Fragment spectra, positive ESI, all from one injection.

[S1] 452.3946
strong (>30%): 89.0598 133.0859
medium (5-30%): 85.1013 [C6H13+] 177.1122 239.1490 [C10H23O6+] 435.3680 [C24H51O6+ (loss of NH3)]
weak (<5%): 83.0857 87.0441 97.1012 [C7H13+] 99.1169 107.0703 111.1168 117.0910 125.1327 151.0965 [C6H15O4+] 195.1227 241.2524 285.2787 329.3055 391.3423
What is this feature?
[M+NH4]+ of C24H50O6; probably CCCCCCCCCCCCCCOCCOCCOCCOCCOCCO or a near isomer. Likely class: Organooxygen compounds. Confidence 0.73. Retention time: 686 s.
Chance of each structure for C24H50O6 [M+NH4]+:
  CCCCCCCCCCCCCCOCCOCCOCCOCCOCCO (0.73)
  something else (0.27)

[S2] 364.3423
strong (>30%): 89.0598 151.0966 [C6H15O4+]
medium (5-30%): 82.0652 85.1013 [C6H13+] 107.0704 [C4H11O3+] 133.0860 347.3159 [C20H43O4+ (loss of NH3)]
weak (<5%): 81.0703 83.0491 83.0856 95.0856 97.1014 100.0757 109.1011 111.1171 285.2788
What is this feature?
[M+NH4]+ of C20H42O4; a weak lead is 2-[2-(2-tetradecoxyethoxy)ethoxy]ethanol, CCCCCCCCCCCCCCOCCOCCOCCO or something close to it. Likely class: Organooxygen compounds. Confidence 0.61. Retention time: 690 s.
Chance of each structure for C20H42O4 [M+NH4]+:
  2-[2-(2-tetradecoxyethoxy)ethoxy]ethanol, CCCCCCCCCCCCCCOCCOCCOCCO (0.61)
  something else (0.39)

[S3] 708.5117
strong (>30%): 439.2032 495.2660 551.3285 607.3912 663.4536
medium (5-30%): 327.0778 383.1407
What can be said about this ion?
Reads as siloxane background ion. A better scan would help confirm this. Confidence 0.93. Retention time: 701 s.

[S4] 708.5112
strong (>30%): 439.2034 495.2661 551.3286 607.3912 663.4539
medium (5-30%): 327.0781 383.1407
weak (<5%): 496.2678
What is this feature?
Reads as siloxane background ion. A better scan would help confirm this. Confidence 0.93. Retention time: 689 s.

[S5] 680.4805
strong (>30%): 439.2033 [C26H32O4P+] 495.2661 [C30H40O4P+ (loss of C12H27N)] 551.3287 [C34H48O4P+ (loss of C8H19N)] 607.3912 [C38H56O4P+ (loss of C4H11N)]
medium (5-30%): 327.0780 [C18H16O4P+] 383.1408 [C22H24O4P+] 663.4537 [C42H64O4P+ (loss of NH3)]
Annotation?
[M+NH4]+ of C42H63O4P, probably Tris(2,4-di-tert-butylphenyl)phosphate, CC(C)(C)c1ccc(OP(=O)(Oc2ccc(C(C)(C)C)cc2C(C)(C)C)Oc2ccc(C(C)(C)C)cc2C(C)(C)C)c(C(C)(C)C)c1. Likely class: Organic phosphoric acids and derivatives. Confidence 0.84. Retention time: 696 s.
Chance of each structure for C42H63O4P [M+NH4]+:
  Tris(2,4-di-tert-butylphenyl)phosphate, CC(C)(C)c1ccc(OP(=O)(Oc2ccc(C(C)(C)C)cc2C(C)(C)C)Oc2ccc(C(C)(C)C)cc2C(C)(C)C)c(C(C)(C)C)c1 (0.84)
  something else (0.16)

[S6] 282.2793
strong (>30%): 83.0857 [C6H11+ (loss of C12H25NO)] 95.0856 [C7H11+ (loss of C11H25NO)] 97.1013 [C7H13+ (loss of C11H23NO)] 247.2421 [C18H31+ (loss of H2O + NH3)] 265.2528 [C18H33O+ (loss of NH3)] 282.2789 [C18H36NO+ precursor]
medium (5-30%): 81.0701 [C6H9+] 85.1012 [C6H13+ (loss of C12H23NO)] 86.0601 [C4H8NO+ (loss of C14H28)] 93.0700 [C7H9+ (loss of C11H27NO)] 97.0649 [C6H9O+ (loss of C12H27N)] 100.0757 [C5H10NO+ (loss of C13H26)] 107.0856 [C8H11+ (loss of C10H25NO)] 109.1013 [C8H13+ (loss of C10H23NO)] 111.0806 [C7H11O+ (loss of C11H25N)] 111.1169 [C8H15+ (loss of C10H21NO)] 114.0914 [C6H12NO+ (loss of C12H24)] 121.1013 [C9H13+ (loss of C9H23NO)] 123.1169 [C9H15+ (loss of C9H21NO)] 125.0962 [C8H13O+ (loss of C10H23N)] 128.1070 [C7H14NO+ (loss of C11H22)] 135.1168 [C10H15+ (loss of C8H21NO)] 137.1327 [C10H17+ (loss of C8H19NO)] 139.1117 [C9H15O+ (loss of C9H21N)] 142.1228 [C8H16NO+ (loss of C10H20)] 149.1326 [C11H17+ (loss of C7H19NO)] 163.1481 177.1635
What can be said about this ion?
A weak lead: FA 18:1 amide, C18H35NO, [M+H]+. Confidence 0.64. Retention time: 683 s.

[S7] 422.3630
strong (>30%): 89.0598 133.0859 195.1229
medium (5-30%): 81.0701 [C6H9+] 85.1012 [C6H13+] 86.0602 [C4H8NO+] 95.0857 [C7H11+] 97.1013 [C7H13+] 107.0704 [C4H11O3+] 151.0966 160.1337 [C8H18NO2+] 177.1125 304.2628 [C20H34NO+ (loss of C6H14O2)] 405.3574 422.3632 [C26H48NO3+ precursor]
weak (<5%): 83.0856 88.0757 93.0700 107.0856 109.1014 111.1162 121.1014 135.1172 149.1329 299.2950 377.2891 404.2960 405.4063
Which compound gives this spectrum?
Ion C26H48NO3+, likely [M+H]+ of C26H47NO3; structure open. A better scan would help confirm this. Confidence 0.79. Retention time: 702 s.

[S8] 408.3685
strong (>30%): 89.0598 133.0859 195.1227 [C8H19O5+] 391.3423 [C22H47O5+ (loss of NH3)]
medium (5-30%): 85.0653 [C5H9O+] 85.1012 [C6H13+] 107.0707 [C4H11O3+] 151.0961 [C6H15O4+] 177.1125 237.1493 363.2719 408.3717 [C22H50NO5+ precursor]
weak (<5%): 81.0703 [C6H9+] 83.0859 95.0859 97.1016 [C7H13+] 107.0857 111.1172 137.1330 159.1174 161.0736 161.1335 201.1281 201.1644 219.1752 285.2743 376.2253 390.2790
Annotation?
[M+NH4]+ of C22H46O5; a weak lead is 2-[2-[2-(2-tetradecoxyethoxy)ethoxy]ethoxy]ethanol, CCCCCCCCCCCCCCOCCOCCOCCOCCO or something close to it. Confidence 0.67. Retention time: 694 s.
Chance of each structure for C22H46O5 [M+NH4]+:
  2-[2-[2-(2-tetradecoxyethoxy)ethoxy]ethoxy]ethanol, CCCCCCCCCCCCCCOCCOCCOCCOCCO (0.67)
  something else (0.33)

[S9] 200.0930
strong (>30%): 118.0400 [C6H4N3+ (loss of C4H6N2)] 136.0506 159.0666 [C8H7N4+ (loss of C2H3N)] 160.0744 [C8H8N4+•] 200.0929 [C10H10N5+ precursor]
medium (5-30%): 109.0397 132.0555 [C7H6N3+ (loss of C3H4N2)] 133.0634 [C7H7N3+•] 171.1811 173.0826 [C9H9N4+ (loss of HCN)] 177.0770
weak (<5%): 77.0136 79.0294 80.0503 81.0448 [C4H5N2+ (loss of C6H5N3)] 81.0702 88.0757 95.0854 102.0915 105.0446 108.0559 120.0555 [C6H6N3+ (loss of C4H4N2)] 121.0635 122.0712 [C6H8N3+ (loss of C4H2N2)] 142.1429 146.0723 150.0657 177.0079
What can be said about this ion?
Ion formula C10H10N5+; adduct and structure open. Confidence 0.93. Retention time: 702 s.

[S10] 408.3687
strong (>30%): 89.0598 133.0860 195.1228 [C8H19O5+]
medium (5-30%): 107.0704 [C4H11O3+] 151.0966 [C6H15O4+] 177.1123
weak (<5%): 81.0701 85.1013 [C6H13+] 87.0444 95.0856 121.1013 126.0913 131.1068 257.2481 335.2406 363.2714 390.2816 391.3424 408.3646 [C22H50NO5+ precursor]
Annotation?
[M+NH4]+ of C22H46O5; a weak lead is 2-[2-[2-(2-tetradecoxyethoxy)ethoxy]ethoxy]ethanol, CCCCCCCCCCCCCCOCCOCCOCCOCCO or something close to it. Likely class: Organooxygen compounds. Confidence 0.64. Retention time: 682 s.
Chance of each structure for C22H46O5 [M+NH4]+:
  2-[2-[2-(2-tetradecoxyethoxy)ethoxy]ethoxy]ethanol, CCCCCCCCCCCCCCOCCOCCOCCOCCO (0.64)
  something else (0.36)

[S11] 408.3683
strong (>30%): 89.0598 133.0859 195.1227 [C8H19O5+] 391.3418 [C22H47O5+ (loss of NH3)]
medium (5-30%): 85.1013 [C6H13+] 107.0703 [C4H11O3+] 151.0965 [C6H15O4+] 177.1121
weak (<5%): 83.0857 87.0440 97.1012 99.1168 111.1168 285.2788 347.3166
Identity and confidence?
[M+NH4]+ of C22H46O5; a weak lead is 2-[2-[2-(2-tetradecoxyethoxy)ethoxy]ethoxy]ethanol, CCCCCCCCCCCCCCOCCOCCOCCOCCO or something close to it. Likely class: Organooxygen compounds. Confidence 0.69. Retention time: 688 s.
Chance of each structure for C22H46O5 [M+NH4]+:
  2-[2-[2-(2-tetradecoxyethoxy)ethoxy]ethoxy]ethanol, CCCCCCCCCCCCCCOCCOCCOCCOCCO (0.69)
  something else (0.31)

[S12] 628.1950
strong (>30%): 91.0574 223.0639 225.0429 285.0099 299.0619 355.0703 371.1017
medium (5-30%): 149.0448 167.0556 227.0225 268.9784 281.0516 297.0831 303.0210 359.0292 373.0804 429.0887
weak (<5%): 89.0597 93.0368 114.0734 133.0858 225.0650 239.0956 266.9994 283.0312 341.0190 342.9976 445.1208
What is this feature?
Reads as siloxane background ion. Confidence 0.95. Retention time: 705 s.

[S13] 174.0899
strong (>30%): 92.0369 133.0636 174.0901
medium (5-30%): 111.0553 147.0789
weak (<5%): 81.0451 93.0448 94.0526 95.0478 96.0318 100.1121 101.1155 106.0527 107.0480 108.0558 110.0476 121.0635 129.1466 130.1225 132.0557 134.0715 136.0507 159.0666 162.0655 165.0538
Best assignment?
Neutral losses: HCN to 147.0789. By mass alone: 159.0666 C8H7N4+, 134.0715 C7H8N3+, 132.0557 C7H6N3+. No confident formula. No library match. Retention time: 697 s.

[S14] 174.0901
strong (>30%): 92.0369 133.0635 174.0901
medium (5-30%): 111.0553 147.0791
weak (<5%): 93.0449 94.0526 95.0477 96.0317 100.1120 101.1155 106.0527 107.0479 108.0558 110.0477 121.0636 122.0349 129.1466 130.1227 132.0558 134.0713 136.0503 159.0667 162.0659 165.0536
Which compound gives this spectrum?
Neutral losses: HCN to 147.0791. By mass alone: 134.0713 C7H8N3+, 132.0558 C7H6N3+. No confident formula. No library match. Retention time: 704 s.

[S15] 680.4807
strong (>30%): 439.2039 [C26H32O4P+] 495.2663 [C30H40O4P+ (loss of C12H27N)] 551.3284 [C34H48O4P+ (loss of C8H19N)] 607.3918 [C38H56O4P+ (loss of C4H11N)] 663.4542 [C42H64O4P+ (loss of NH3)]
medium (5-30%): 327.0778 [C18H16O4P+] 383.1408 [C22H24O4P+]
weak (<5%): 91.8857 147.1178 161.1333 430.1474 676.9362 677.2869
What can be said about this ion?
[M+NH4]+ of C42H63O4P, probably Tris(2,4-di-tert-butylphenyl)phosphate, CC(C)(C)c1ccc(OP(=O)(Oc2ccc(C(C)(C)C)cc2C(C)(C)C)Oc2ccc(C(C)(C)C)cc2C(C)(C)C)c(C(C)(C)C)c1. Likely class: Organic phosphoric acids and derivatives. Confidence 0.84. Retention time: 708 s.
Chance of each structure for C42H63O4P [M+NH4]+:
  Tris(2,4-di-tert-butylphenyl)phosphate, CC(C)(C)c1ccc(OP(=O)(Oc2ccc(C(C)(C)C)cc2C(C)(C)C)Oc2ccc(C(C)(C)C)cc2C(C)(C)C)c(C(C)(C)C)c1 (0.84)
  something else (0.16)

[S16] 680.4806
strong (>30%): 439.2033 [C26H32O4P+] 495.2660 [C30H40O4P+ (loss of C12H27N)] 551.3284 [C34H48O4P+ (loss of C8H19N)] 607.3912 [C38H56O4P+ (loss of C4H11N)] 663.4537 [C42H64O4P+ (loss of NH3)]
medium (5-30%): 327.0779 [C18H16O4P+] 383.1408 [C22H24O4P+]
What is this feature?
[M+NH4]+ of C42H63O4P, probably Tris(2,4-di-tert-butylphenyl)phosphate, CC(C)(C)c1ccc(OP(=O)(Oc2ccc(C(C)(C)C)cc2C(C)(C)C)Oc2ccc(C(C)(C)C)cc2C(C)(C)C)c(C(C)(C)C)c1. Likely class: Organic phosphoric acids and derivatives. Confidence 0.84. Retention time: 702 s.
Chance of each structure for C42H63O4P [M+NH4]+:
  Tris(2,4-di-tert-butylphenyl)phosphate, CC(C)(C)c1ccc(OP(=O)(Oc2ccc(C(C)(C)C)cc2C(C)(C)C)Oc2ccc(C(C)(C)C)cc2C(C)(C)C)c(C(C)(C)C)c1 (0.84)
  something else (0.16)

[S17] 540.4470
strong (>30%): 89.0598 133.0860 327.2016 [C14H31O8+]
medium (5-30%): 177.1123
weak (<5%): 81.0701 85.1014 87.0443 95.0857 101.0599 107.0705 109.1011 111.1167 131.0704 154.1226 171.1494 195.1225 221.1371 239.1486 283.1753 [C12H27O7+] 435.3949 540.4456 [C28H62NO8+ precursor]
What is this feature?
[M+NH4]+ of C28H58O8; a weak lead is CCCCCCCCCCCCCCOCCOCCOCCOCCOCCOCCOCCO or something close to it. Likely class: Organooxygen compounds. Confidence 0.60. Retention time: 680 s.
Chance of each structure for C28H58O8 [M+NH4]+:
  CCCCCCCCCCCCCCOCCOCCOCCOCCOCCOCCOCCO (0.60)
  something else (0.40)

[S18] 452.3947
strong (>30%): 89.0598 133.0860 239.1494 [C10H23O6+]
medium (5-30%): 81.0700 [C6H9+] 83.0857 [C6H11+] 85.1014 [C6H13+] 95.0855 [C7H11+] 97.1012 [C7H13+] 177.1124 195.1219 [C8H19O5+] 283.2638 285.2714 435.3676 [C24H51O6+ (loss of NH3)]
weak (<5%): 87.0444 102.1277 107.0854 109.1010 111.0804 [C7H11O+] 111.1173 119.0853 139.0756 151.0966 [C6H15O4+] 153.0907 156.1020 247.1693 263.1984 284.2651 434.3454
Identity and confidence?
[M+NH4]+ of C24H50O6; a weak lead is CCCCCCCCCCCCCCOCCOCCOCCOCCOCCO or something close to it. Likely class: Organooxygen compounds. Confidence 0.52. Retention time: 693 s.
Chance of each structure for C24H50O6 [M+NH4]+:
  CCCCCCCCCCCCCCOCCOCCOCCOCCOCCO (0.22)
  something else (0.78)

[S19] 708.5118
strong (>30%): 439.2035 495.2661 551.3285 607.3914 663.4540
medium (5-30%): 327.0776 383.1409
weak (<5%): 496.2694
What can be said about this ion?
Reads as siloxane background ion. A better scan would help confirm this. Confidence 0.93. Retention time: 707 s.

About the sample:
Source given for the study: environmental samples
Instrument: Q Exactive
Study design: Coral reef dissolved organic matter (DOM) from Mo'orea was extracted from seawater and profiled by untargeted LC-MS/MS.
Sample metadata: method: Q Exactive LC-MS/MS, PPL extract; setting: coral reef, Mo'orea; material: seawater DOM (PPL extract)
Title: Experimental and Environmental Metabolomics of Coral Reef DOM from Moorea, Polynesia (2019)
